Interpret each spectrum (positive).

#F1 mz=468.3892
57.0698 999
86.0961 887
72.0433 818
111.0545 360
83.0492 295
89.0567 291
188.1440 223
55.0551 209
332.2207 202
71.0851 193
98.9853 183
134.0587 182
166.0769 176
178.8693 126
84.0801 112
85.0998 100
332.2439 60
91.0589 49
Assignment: Best ion formula, uncertain: C24H54NO7+. This scan alone may not settle the call. tR 5.4 min.
Annotated peaks: 55.0551 = C4H7+; 57.0698 = C4H9+; 71.0851 = C5H11+; 83.0492 = C5H7O+; 188.1440 = C13H18N+

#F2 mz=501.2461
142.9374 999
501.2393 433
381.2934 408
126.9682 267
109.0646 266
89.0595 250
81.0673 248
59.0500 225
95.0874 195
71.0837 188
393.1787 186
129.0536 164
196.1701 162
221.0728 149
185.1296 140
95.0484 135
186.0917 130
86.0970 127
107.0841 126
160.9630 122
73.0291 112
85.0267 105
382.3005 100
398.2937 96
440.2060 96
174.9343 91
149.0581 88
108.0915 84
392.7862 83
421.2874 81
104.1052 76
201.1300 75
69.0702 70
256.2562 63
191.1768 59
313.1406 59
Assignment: Low-mass fragments fit 89.0595 C4H9O2+, 86.0970 C5H12N+, 73.0291 C3H5O2+, 69.0702 C5H9+, 59.0500 C3H7O+. Formula: undetermined. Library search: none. tR 5.4 min.

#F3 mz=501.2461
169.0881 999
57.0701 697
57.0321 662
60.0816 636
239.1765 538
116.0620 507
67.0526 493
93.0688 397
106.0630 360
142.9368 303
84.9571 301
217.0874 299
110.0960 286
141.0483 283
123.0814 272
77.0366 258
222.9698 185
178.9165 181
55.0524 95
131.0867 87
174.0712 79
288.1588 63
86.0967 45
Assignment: Best ion formula, uncertain: C26H38NaO8+. This scan alone may not settle the call. tR 5.4 min.

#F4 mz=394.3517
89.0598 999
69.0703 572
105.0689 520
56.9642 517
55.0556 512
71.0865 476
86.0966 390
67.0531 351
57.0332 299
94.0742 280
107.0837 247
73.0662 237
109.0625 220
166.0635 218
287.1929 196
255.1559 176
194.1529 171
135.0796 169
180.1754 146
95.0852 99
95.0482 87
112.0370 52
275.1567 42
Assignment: Ion formula C21H48NO5+; adduct and structure open. This scan alone may not settle the call. tR 5.4 min.

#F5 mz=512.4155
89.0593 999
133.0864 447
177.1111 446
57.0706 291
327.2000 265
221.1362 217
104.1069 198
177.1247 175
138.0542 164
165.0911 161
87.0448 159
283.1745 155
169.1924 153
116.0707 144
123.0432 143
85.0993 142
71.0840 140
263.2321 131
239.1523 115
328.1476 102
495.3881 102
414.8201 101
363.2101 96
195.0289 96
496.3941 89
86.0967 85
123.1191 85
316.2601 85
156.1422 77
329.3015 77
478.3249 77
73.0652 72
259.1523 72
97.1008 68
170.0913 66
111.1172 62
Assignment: Likely Dodecylheptaglycol, CCCCCCCCCCCCOCCOCCOCCOCCOCCOCCOCCO or a close isomer (C26H54O8, [M+NH4]+). Class: Organooxygen compounds. tR 5.4 min.
Chance of each structure for C26H54O8 [M+NH4]+: Dodecylheptaglycol, CCCCCCCCCCCCOCCOCCOCCOCCOCCOCCOCCO: 0.71; not listed: 0.29
Annotated peaks: 57.0706 = C4H9+; 73.0652 = C4H9O+; 87.0448 = C4H7O2+; 89.0593 = C4H9O2+; 97.1008 = C7H13+; 111.1172 = C8H15+; 123.0432 = C7H7O2+; 133.0864 = C6H13O3+; 165.0911 = C10H13O2+; 177.1111 = C8H17O4+; 239.1523 = C13H21NO3+•; 283.1745 = C12H27O7+; 327.2000 = C14H31O8+; 495.3881 = C26H55O8+ (NH3 lost)

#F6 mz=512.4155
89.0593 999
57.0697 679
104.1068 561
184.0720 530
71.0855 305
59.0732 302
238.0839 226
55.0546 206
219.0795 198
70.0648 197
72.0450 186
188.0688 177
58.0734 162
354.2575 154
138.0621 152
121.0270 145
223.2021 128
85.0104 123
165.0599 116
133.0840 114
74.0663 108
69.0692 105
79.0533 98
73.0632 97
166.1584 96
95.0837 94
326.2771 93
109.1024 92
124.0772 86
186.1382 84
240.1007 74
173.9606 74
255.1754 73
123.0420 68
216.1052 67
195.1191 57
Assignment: Low-mass fragments fit 166.1584 C11H20N+, 104.1068 C5H14NO+, 89.0593 C4H9O2+, 79.0533 C6H7+, 72.0450 C3H6NO+, 71.0855 C5H11+, 70.0648 C4H8N+, 69.0692 C5H9+, 57.0697 C4H9+, 55.0546 C4H7+. Formula: undetermined. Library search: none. tR 5.4 min.

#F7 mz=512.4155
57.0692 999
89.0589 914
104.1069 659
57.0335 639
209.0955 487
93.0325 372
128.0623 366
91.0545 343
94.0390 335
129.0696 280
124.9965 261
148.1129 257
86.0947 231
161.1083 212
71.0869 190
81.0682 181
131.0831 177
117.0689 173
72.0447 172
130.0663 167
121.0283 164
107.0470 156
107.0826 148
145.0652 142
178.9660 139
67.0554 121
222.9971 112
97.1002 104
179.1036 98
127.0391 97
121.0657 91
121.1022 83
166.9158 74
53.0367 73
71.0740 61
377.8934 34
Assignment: Ion formula C26H58NO8+; adduct and structure open. Class: Organooxygen compounds. This scan alone may not settle the call. tR 5.4 min.
Annotated peaks: 57.0335 = C3H5O+; 57.0692 = C4H9+; 89.0589 = C4H9O2+; 91.0545 = C7H7+; 93.0325 = C6H5O+; 97.1002 = C7H13+; 117.0689 = C9H9+; 121.0283 = C7H5O2+; 121.0657 = C8H9O+; 127.0391 = C6H7O3+; 128.0623 = C10H8+•; 129.0696 = C10H9+; 145.0652 = C10H9O+

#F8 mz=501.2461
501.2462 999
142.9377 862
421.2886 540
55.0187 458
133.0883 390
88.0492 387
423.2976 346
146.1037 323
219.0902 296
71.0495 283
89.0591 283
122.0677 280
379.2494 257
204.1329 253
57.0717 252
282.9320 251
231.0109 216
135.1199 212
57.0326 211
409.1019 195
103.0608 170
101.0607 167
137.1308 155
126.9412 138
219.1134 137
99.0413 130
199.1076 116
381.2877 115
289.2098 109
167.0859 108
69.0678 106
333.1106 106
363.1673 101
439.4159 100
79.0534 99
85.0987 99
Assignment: Best ion formula, uncertain: C24H33N6O6+. tR 5.4 min.

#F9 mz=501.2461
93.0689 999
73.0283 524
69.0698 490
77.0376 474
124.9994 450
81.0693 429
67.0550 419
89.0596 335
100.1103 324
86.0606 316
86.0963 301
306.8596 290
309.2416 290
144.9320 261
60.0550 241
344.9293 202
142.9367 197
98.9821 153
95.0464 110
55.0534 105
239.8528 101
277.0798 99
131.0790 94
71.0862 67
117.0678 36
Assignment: Low-mass fragments fit 93.0689 C7H9+, 89.0596 C4H9O2+, 86.0963 C5H12N+, 86.0606 C4H8NO+, 81.0693 C6H9+, 77.0376 C6H5+, 73.0283 C3H5O2+, 71.0862 C5H11+, 69.0698 C5H9+, 67.0550 C5H7+, 55.0534 C4H7+. Formula: undetermined. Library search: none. tR 5.4 min.

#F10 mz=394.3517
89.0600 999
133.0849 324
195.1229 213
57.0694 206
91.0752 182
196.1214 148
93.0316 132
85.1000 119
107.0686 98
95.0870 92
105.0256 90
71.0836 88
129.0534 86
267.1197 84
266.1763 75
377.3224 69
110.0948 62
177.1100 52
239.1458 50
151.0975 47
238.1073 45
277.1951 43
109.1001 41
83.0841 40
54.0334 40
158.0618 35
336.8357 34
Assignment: Ion C21H48NO5+, likely [M+NH4]+ of C21H44O5; structure open. Class: Organooxygen compounds. This scan alone may not settle the call. tR 5.4 min.
Chance of each structure for C21H44O5 [M+NH4]+: 2-[2-[2-(2-tridecoxyethoxy)ethoxy]ethoxy]ethanol, CCCCCCCCCCCCCOCCOCCOCCOCCO: 0.12; 2-[2-[2-(2-tridecan-7-yloxyethoxy)ethoxy]ethoxy]ethanol, CCCCCCC(CCCCCC)OCCOCCOCCOCCO: 0.06; CCCCCCCCCCCC(C)OCCOCCOCCOCCO (in silico): 0.04; not listed: 0.78
Annotated peaks: 57.0694 = C4H9+; 91.0752 = C4H11O2+; 109.1001 = C8H13+; 195.1229 = C8H19O5+

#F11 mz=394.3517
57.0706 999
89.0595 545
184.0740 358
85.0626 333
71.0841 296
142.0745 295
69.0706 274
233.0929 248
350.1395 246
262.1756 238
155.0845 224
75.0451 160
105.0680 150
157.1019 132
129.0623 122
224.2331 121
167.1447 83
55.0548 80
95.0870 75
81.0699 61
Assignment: Low-mass fragments fit 157.1019 C12H13+, 89.0595 C4H9O2+, 81.0699 C6H9+, 69.0706 C5H9+, 57.0706 C4H9+, 55.0548 C4H7+. Formula: undetermined. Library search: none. tR 5.4 min.

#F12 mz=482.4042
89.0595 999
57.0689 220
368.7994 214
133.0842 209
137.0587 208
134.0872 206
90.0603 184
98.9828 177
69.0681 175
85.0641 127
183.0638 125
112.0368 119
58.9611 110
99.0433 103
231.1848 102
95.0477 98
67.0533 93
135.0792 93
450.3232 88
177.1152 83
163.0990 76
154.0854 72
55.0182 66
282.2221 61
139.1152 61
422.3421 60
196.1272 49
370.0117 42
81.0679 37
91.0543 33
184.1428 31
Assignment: Ion C25H56NO7+, likely [M+NH4]+ of C25H52O7; structure open. Class: Organooxygen compounds. This scan alone may not settle the call. tR 5.4 min.
Chance of each structure for C25H52O7 [M+NH4]+: CCCCCCCCCCCCCOCCOCCOCCOCCOCCOCCO: 0.34; not listed: 0.66
Annotated peaks: 55.0182 = C3H3O+; 57.0689 = C4H9+; 67.0533 = C5H7+; 85.0641 = C5H9O+; 99.0433 = C5H7O2+; 137.0587 = C8H9O2+; 154.0854 = C8H12NO2+

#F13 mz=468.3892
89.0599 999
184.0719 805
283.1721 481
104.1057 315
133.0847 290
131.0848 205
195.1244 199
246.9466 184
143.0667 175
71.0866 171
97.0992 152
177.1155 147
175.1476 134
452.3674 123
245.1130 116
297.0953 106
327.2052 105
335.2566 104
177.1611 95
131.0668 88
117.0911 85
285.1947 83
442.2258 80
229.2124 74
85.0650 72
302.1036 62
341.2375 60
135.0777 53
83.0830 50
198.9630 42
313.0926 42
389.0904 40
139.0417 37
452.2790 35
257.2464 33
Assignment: Low-mass fragments fit 131.0848 C10H11+, 117.0911 C6H13O2+, 89.0599 C4H9O2+, 85.0650 C5H9O+. Formula: undetermined. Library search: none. tR 5.4 min.

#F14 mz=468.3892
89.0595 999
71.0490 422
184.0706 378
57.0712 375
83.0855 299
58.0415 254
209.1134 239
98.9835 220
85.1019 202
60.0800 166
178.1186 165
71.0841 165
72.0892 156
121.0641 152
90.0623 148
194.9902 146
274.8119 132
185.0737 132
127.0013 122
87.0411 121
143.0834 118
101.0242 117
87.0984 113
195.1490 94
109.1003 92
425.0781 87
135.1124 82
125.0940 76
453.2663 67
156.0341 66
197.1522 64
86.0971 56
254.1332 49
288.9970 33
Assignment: Low-mass fragments fit 135.1124 C5H15N2O2+, 109.1003 C8H13+, 89.0595 C4H9O2+, 86.0971 C5H12N+, 85.1019 C6H13+, 83.0855 C6H11+, 60.0800 C3H10N+. Formula: undetermined. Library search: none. tR 5.4 min.

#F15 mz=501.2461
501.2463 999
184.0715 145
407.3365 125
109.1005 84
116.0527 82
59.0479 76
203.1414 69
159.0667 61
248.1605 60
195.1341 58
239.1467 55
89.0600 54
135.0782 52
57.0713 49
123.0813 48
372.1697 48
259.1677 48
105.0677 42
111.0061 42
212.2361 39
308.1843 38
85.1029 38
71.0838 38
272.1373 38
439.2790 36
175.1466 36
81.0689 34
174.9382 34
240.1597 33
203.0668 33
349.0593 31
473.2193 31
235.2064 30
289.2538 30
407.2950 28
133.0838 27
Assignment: Low-mass fragments fit 123.0813 C8H11O+, 109.1005 C8H13+, 89.0600 C4H9O2+, 81.0689 C6H9+. Formula: undetermined. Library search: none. tR 5.4 min.

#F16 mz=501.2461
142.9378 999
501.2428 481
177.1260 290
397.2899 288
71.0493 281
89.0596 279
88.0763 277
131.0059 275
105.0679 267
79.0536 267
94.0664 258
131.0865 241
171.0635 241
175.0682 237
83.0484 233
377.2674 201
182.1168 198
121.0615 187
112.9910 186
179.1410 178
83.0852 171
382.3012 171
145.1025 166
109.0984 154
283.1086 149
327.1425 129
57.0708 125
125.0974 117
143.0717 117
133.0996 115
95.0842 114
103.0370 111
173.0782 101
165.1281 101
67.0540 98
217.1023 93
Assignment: Best ion formula, uncertain: C26H38NaO8+. This scan alone may not settle the call. tR 5.4 min.

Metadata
Organism: Tunicata
Instrument: 6545 Q-TOF LC/MS
Preparation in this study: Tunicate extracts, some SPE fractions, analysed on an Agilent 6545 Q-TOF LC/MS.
Method: Agilent 6545 Q-TOF LC/MS
Material: tunicate
Dataset: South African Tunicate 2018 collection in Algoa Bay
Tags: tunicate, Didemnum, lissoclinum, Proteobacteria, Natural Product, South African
